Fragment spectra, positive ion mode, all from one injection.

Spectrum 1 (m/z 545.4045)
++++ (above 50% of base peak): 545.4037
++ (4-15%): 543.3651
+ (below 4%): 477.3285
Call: Composition C28H58NaO8+; not identified further. This ion alone may not settle the call. Retention time: 7.6 min.

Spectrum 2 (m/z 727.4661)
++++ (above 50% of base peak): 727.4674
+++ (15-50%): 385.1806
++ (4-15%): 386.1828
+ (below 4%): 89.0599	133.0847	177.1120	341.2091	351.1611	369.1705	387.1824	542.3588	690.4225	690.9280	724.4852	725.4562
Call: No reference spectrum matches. Ranked ion formulas (unconfirmed): C39H67O12+ (77% of fragment height). Fragments with one fitting formula: 89.0599 C4H9O2+. Retention time: 6.7 min.

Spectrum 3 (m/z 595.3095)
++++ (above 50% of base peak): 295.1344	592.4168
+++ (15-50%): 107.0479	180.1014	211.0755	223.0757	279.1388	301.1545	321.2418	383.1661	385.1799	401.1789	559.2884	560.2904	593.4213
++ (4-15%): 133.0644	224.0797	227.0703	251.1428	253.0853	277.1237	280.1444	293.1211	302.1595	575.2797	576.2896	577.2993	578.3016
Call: Ion formula probably C38H43O6+. This scan alone may not settle the call. Retention time: 6.3 min.
Peak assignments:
  107.0479 = C7H7O+
  133.0644 = C9H9O+
  211.0755 = C14H11O2+
  223.0757 = C15H11O2+
  227.0703 = C14H11O3+
  251.1428 = C18H19O+
  253.0853 = C16H13O3+
  277.1237 = C19H17O2+
  279.1388 = C19H19O2+
  295.1344 = C19H19O3+
  301.1545 = C22H21O+
  321.2418 = C20H33O3+
  383.1661 = C26H23O3+
  385.1799 = C26H25O3+

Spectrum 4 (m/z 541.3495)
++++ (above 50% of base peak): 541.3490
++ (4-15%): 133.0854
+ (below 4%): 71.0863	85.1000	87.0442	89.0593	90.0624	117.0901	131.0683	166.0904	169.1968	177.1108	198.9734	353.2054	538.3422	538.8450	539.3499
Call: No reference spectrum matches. No formula scored well. Fragments with one fitting formula: 89.0593 C4H9O2+, 87.0442 C4H7O2+, 85.1000 C6H13+, 71.0863 C5H11+. Often a marker: 89.0593 (polyethylene glycol unit); isomers are possible. Retention time: 6.7 min.

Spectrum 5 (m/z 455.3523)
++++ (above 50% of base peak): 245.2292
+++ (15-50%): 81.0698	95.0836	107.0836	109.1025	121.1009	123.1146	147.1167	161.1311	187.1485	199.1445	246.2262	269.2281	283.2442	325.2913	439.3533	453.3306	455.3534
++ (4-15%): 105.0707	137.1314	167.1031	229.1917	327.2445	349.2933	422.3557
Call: Composition C30H47O3+; not identified further. Retention time: 7.5 min.

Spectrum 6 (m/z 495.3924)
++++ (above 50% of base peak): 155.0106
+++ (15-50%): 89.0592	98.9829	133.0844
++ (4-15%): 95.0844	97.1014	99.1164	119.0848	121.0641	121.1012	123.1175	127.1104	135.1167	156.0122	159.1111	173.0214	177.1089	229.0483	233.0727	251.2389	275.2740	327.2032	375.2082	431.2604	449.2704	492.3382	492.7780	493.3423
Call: Ion formula probably C26H55O8+. This scan alone may not settle the call. Some main peaks are unassigned, so the spectrum may be mixed. Retention time: 6.6 min.

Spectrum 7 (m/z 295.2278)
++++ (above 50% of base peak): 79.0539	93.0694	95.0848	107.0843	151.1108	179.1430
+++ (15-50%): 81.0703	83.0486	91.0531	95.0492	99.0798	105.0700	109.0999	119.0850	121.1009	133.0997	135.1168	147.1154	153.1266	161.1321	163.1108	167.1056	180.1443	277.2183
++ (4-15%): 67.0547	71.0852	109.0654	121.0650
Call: C18H31O3+; most likely C18H30O3 as [M+H]+. No structure assigned. Retention time: 6.3 min.
Peak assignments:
  67.0547 = C5H7+
  71.0852 = C5H11+
  79.0539 = C6H7+
  81.0703 = C6H9+
  83.0486 = C5H7O+
  91.0531 = C7H7+
  93.0694 = C7H9+
  95.0492 = C6H7O+
  95.0848 = C7H11+
  99.0798 = C6H11O+
  105.0700 = C8H9+
  107.0843 = C8H11+
  109.0654 = C7H9O+
  109.0999 = C8H13+
  119.0850 = C9H11+
  121.0650 = C8H9O+
  121.1009 = C9H13+
  133.0997 = C10H13+
  135.1168 = C10H15+
  147.1154 = C11H15+
  151.1108 = C10H15O+
  153.1266 = C10H17O+
  161.1321 = C12H17+
  163.1108 = C11H15O+
  167.1056 = C10H15O2+
  179.1430 = C12H19O+

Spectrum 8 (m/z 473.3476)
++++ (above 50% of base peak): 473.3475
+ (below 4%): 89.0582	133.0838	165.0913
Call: C24H50NaO7+; most likely C24H50O7 as [M+Na]+. No structure assigned. This ion alone may not settle the call. Retention time: 6.7 min.
Peak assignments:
  165.0913 = C10H13O2+
  473.3475 = precursor

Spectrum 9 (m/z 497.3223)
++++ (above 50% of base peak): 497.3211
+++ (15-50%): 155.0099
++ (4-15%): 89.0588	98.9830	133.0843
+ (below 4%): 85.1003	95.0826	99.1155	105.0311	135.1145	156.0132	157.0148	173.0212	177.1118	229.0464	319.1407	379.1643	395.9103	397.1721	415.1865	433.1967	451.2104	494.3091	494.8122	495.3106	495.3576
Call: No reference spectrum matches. Ranked ion formulas (unconfirmed): C24H50O8P+ (66% of fragment height). Fragments with one fitting formula: 99.1155 C7H15+, 89.0588 C4H9O2+, 85.1003 C6H13+. Often a marker: 89.0588 (polyethylene glycol unit); isomers are possible. Retention time: 6.7 min.

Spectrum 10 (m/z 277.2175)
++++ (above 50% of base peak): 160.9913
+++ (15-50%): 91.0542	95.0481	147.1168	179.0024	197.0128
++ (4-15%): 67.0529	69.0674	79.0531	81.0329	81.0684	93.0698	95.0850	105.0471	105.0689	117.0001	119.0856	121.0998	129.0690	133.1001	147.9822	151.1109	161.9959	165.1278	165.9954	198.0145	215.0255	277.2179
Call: Ion formula probably C18H29O2+. Some main peaks are unassigned, so the spectrum may be mixed. Retention time: 6.4 min.

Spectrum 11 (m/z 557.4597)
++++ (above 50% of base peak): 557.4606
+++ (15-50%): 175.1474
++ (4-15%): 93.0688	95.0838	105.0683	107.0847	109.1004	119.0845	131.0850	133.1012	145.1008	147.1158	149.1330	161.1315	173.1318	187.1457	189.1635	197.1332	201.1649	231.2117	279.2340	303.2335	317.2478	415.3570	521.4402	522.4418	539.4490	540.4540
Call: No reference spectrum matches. Ranked ion formulas (unconfirmed): C33H65O4S+ (100% of fragment height). If right, neutral C33H64O4S, [M+H]+. Assuming C33H65O4S+: assigned ions: 539.4490 C33H63O3S+, 521.4402 C33H61O2S+, 415.3570 C25H51O2S+, 317.2478 C18H37O2S+, 189.1635 C14H21+, 187.1457 C14H19+, 175.1474 C13H19+, 173.1318 C13H17+, 161.1315 C12H17+, 149.1330 C11H17+, 147.1158 C11H15+, 145.1008 C11H13+, 133.1012 C10H13+, 131.0850 C10H11+, 119.0845 C9H11+, 109.1004 C8H13+, 107.0847 C8H11+, 105.0683 C8H9+, 95.0838 C7H11+, 93.0688 C7H9+. Losses from the precursor: H2O to 539.4490. Retention time: 6.2 min.

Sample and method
Sample origin: Homo sapiens
Instrument: maXis
Study design: Pregnant participants took a probiotic supplement intended to promote a vaginal microbiome associated with lower risk of spontaneous preterm birth. Vaginal swabs, rectal swabs and urine were collected before and after supplementation and profiled by untargeted LC-MS/MS.
Preparation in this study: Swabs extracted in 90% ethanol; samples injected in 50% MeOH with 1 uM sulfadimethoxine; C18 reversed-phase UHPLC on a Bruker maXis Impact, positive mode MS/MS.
Clinical group: pregnant
Treatment: before probiotic supplement
Material: rectal swab
Method: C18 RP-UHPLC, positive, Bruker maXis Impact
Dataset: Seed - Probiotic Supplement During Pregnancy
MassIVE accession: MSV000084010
